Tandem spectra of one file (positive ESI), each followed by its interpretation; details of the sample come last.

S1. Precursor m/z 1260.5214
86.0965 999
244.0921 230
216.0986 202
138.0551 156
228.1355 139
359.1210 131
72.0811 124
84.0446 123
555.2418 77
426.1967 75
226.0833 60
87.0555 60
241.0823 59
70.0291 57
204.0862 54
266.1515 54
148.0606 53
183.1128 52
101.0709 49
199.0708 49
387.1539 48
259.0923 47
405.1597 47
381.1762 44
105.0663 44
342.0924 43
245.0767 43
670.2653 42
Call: Fragments with one fitting formula: 138.0551 C7H8NO2+, 87.0555 C3H7N2O+, 86.0965 C5H12N+, 84.0446 C4H6NO+, 72.0811 C4H10N+, 70.0291 C3H4NO+. tR 160 s.

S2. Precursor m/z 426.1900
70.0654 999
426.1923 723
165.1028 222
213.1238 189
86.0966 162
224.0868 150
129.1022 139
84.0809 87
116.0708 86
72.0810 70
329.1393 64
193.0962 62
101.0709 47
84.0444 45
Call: Fragments with one fitting formula: 129.1022 C6H13N2O+, 116.0708 C5H10NO2+, 86.0966 C5H12N+, 84.0809 C5H10N+, 72.0810 C4H10N+, 70.0654 C4H8N+. tR 140 s.

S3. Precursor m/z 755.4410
121.0647 999 = C8H9O+
89.0597 944 = C4H9O2+
165.0909 482 = C10H13O2+
133.0856 465 = C6H13O3+
93.0698 290 = C7H9+
81.0338 270 = C5H5O+
87.0442 166 = C4H7O2+
91.0542 135 = C7H7+
81.0698 110 = C6H9+
79.0546 103 = C6H7+
83.0493 99 = C5H7O+
147.0799 98 = C10H11O+
455.6952 82
588.4794 82
84.0806 77
95.0495 75 = C6H7O+
86.0965 70
63.0136 66
71.0491 64 = C4H7O+
Call: C36H67O16+; most likely C36H66O16 as [M+H]+. No structure assigned. tR 264 s.
Structure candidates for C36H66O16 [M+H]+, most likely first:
- OCCOCCOCCOCCOCCOCCOCCOCCOCCOCCOCCOCCOCCOCCOCCOc1ccccc1, p=0.43
- not listed, p=0.57

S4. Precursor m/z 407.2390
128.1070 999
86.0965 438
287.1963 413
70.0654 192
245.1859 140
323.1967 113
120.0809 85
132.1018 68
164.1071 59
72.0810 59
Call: Losses from the precursor: C6H10O5 to 245.1859. Fragments with one fitting formula: 164.1071 C10H14NO+, 128.1070 C7H14NO+, 120.0809 C8H10N+, 86.0965 C5H12N+, 72.0810 C4H10N+, 70.0654 C4H8N+. Formula candidates: C18H35N2O8+ (98% of fragment height). tR 179 s.

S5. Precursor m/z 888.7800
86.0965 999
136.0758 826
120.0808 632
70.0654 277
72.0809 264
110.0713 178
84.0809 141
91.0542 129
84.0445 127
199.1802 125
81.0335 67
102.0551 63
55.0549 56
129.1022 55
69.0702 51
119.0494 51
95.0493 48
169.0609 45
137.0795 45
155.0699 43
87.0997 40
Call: Fragments with one fitting formula: 136.0758 C8H10NO+, 129.1022 C6H13N2O+, 120.0808 C8H10N+, 110.0713 C5H8N3+, 102.0551 C4H8NO2+, 91.0542 C7H7+, 86.0965 C5H12N+, 84.0809 C5H10N+, 84.0445 C4H6NO+, 81.0335 C5H5O+, 72.0809 C4H10N+, 70.0654 C4H8N+, 69.0702 C5H9+, 55.0549 C4H7+. tR 276 s.

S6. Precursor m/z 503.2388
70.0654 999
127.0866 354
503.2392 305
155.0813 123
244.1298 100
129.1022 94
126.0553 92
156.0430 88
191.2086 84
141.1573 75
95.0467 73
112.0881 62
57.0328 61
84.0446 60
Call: Fragments with one fitting formula: 129.1022 C6H13N2O+, 127.0866 C6H11N2O+, 126.0553 C6H8NO2+, 84.0446 C4H6NO+, 70.0654 C4H8N+, 57.0328 C3H5O+. tR 86 s.

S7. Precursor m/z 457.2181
178.0864 999 = C10H12NO2+
136.0758 604 = C8H10NO+
337.1758 499 = C17H25N2O5+ (loss of C4H8O4)
70.0654 330 = C4H8N+
295.1649 188 = C15H23N2O4+ (loss of C6H10O5)
86.0965 175 = C5H12N+
121.0649 153 = C8H9O+
160.0755 119 = C10H10NO+
150.0915 92 = C9H12NO+
373.1765 87 = C20H25N2O5+ (loss of CH8O4)
84.0810 87 = C5H10N+
129.1024 81 = C6H13N2O+
120.0809 78 = C8H10N+
72.0811 75 = C4H10N+
Call: C21H33N2O9+; most likely C21H32N2O9 as [M+H]+. No structure assigned. tR 164 s.

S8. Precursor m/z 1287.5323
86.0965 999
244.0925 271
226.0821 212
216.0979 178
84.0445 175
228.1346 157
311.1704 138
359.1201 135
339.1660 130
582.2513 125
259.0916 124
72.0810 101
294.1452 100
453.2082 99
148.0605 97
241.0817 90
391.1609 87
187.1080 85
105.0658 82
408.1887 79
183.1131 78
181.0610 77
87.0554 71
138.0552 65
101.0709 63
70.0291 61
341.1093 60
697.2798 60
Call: Fragments with one fitting formula: 138.0552 C7H8NO2+, 105.0658 C3H9N2O2+, 101.0709 C4H9N2O+, 87.0554 C3H7N2O+, 86.0965 C5H12N+, 84.0445 C4H6NO+, 72.0810 C4H10N+, 70.0291 C3H4NO+. tR 157 s.

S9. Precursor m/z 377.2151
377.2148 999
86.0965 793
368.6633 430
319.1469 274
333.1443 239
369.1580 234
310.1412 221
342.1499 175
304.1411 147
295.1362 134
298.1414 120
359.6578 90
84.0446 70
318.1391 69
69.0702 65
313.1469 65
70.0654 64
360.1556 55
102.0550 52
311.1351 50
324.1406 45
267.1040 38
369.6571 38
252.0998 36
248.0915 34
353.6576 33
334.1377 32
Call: Fragments with one fitting formula: 102.0550 C4H8NO2+, 86.0965 C5H12N+, 84.0446 C4H6NO+, 70.0654 C4H8N+, 69.0702 C5H9+. tR 167 s.

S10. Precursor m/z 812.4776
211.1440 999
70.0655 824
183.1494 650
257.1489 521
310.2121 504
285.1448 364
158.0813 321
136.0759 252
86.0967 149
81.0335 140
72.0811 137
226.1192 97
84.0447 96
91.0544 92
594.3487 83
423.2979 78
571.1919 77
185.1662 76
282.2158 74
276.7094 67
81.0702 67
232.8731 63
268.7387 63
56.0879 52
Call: Fragments with one fitting formula: 158.0813 C7H12NO3+, 136.0759 C8H10NO+, 91.0544 C7H7+, 86.0967 C5H12N+, 84.0447 C4H6NO+, 81.0702 C6H9+, 81.0335 C5H5O+, 72.0811 C4H10N+, 70.0655 C4H8N+. tR 214 s.

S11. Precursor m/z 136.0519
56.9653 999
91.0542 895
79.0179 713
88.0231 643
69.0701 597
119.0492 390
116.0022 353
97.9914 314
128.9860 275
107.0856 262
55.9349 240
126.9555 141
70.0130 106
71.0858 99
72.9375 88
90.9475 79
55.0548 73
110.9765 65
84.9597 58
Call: Fragments with one fitting formula: 91.0542 C7H7+, 79.0179 C5H3O+, 71.0858 C5H11+, 69.0701 C5H9+, 55.0548 C4H7+. tR 101 s.

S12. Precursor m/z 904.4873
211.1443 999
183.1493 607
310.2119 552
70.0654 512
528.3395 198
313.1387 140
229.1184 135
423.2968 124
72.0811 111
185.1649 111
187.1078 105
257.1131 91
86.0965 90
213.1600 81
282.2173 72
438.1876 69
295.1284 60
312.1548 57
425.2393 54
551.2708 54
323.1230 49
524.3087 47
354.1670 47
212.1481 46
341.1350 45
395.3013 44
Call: Fragments with one fitting formula: 86.0965 C5H12N+, 72.0811 C4H10N+, 70.0654 C4H8N+. tR 201 s.

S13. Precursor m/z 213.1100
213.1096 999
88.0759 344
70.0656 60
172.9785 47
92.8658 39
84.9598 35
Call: Fragments with one fitting formula: 88.0759 C4H10NO+, 70.0656 C4H8N+. tR 99 s.

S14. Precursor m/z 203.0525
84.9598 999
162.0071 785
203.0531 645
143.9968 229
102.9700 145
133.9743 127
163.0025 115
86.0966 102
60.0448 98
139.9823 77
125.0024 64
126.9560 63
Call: Fragments with one fitting formula: 60.0448 C2H6NO+. tR 102 s.

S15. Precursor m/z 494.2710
86.0966 999 = C5H12N+
70.0655 855 = C4H8N+
128.1071 791 = C7H14NO+
241.1915 547 = C13H25N2O2+
199.1818 264
269.1855 256 = C14H25N2O3+
136.0757 219 = C8H10NO+
227.1755 131 = C12H23N2O2+
84.0806 116 = C5H10N+
374.2285 80 = C17H32N3O6+ (loss of C4H8O4)
219.1347 78 = C9H19N2O4+
129.1021 75 = C6H13N2O+
325.2134 69 = C17H29N2O4+ (loss of C4H11NO6)
84.0446 67 = C4H6NO+
230.1391 64 = C11H20NO4+
72.0810 62 = C4H10N+
120.0810 61 = C8H10N+
277.1919 58
127.0867 49 = C6H11N2O+
223.1824 48
212.1286 47 = C11H18NO3+
338.7016 47
116.0711 45 = C5H10NO2+
448.2722 44
483.5771 44
244.1308 42
Call: Tentative composition C21H40N3O10+. tR 164 s.

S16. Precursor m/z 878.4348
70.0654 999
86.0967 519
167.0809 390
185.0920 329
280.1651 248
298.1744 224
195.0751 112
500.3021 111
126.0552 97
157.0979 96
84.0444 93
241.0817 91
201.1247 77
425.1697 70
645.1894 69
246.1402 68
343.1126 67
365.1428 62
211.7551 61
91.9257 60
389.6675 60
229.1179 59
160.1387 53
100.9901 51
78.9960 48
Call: Fragments with one fitting formula: 126.0552 C6H8NO2+, 86.0967 C5H12N+, 84.0444 C4H6NO+, 70.0654 C4H8N+. tR 177 s.

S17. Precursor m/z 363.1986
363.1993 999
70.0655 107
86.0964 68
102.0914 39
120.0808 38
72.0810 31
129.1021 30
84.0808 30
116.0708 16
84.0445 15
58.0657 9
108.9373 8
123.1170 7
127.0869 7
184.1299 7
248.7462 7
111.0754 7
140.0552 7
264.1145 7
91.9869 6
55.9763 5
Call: Fragments with one fitting formula: 127.0869 C6H11N2O+, 123.1170 C9H15+, 120.0808 C8H10N+, 116.0708 C5H10NO2+, 102.0914 C5H12NO+, 86.0964 C5H12N+, 84.0808 C5H10N+, 84.0445 C4H6NO+, 72.0810 C4H10N+, 70.0655 C4H8N+, 58.0657 C3H8N+. Formula candidates: C13H27N6O6+ (79% of fragment height). tR 151 s.

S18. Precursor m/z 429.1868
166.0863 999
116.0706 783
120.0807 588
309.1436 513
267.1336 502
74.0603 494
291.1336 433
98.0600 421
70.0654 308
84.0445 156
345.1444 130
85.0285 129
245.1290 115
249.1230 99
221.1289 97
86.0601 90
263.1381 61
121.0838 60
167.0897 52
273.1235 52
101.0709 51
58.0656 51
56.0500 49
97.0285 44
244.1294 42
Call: Losses from the precursor: C6H10O5 to 267.1336. Fragments with one fitting formula: 120.0807 C8H10N+, 116.0706 C5H10NO2+, 101.0709 C4H9N2O+, 98.0600 C5H8NO+, 86.0601 C4H8NO+, 85.0285 C4H5O2+, 84.0445 C4H6NO+, 74.0603 C3H8NO+, 70.0654 C4H8N+, 58.0656 C3H8N+. Formula candidates: C19H29N2O9+ (93% of fragment height). tR 116 s.

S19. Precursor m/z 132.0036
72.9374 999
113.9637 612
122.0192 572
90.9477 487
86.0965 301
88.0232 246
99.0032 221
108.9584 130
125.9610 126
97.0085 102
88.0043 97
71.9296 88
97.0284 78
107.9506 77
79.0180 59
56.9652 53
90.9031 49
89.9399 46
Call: No annotation. tR 98 s.

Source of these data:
Organism or sample type: Homo sapiens
Acquired on: Q Exactive
Preparation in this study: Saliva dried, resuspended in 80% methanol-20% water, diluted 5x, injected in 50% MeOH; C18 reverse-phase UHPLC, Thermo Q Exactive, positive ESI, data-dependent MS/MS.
Time: 16:00 h
Extract: 80% methanol
Material: saliva
Title: SEED - Saliva Dataset
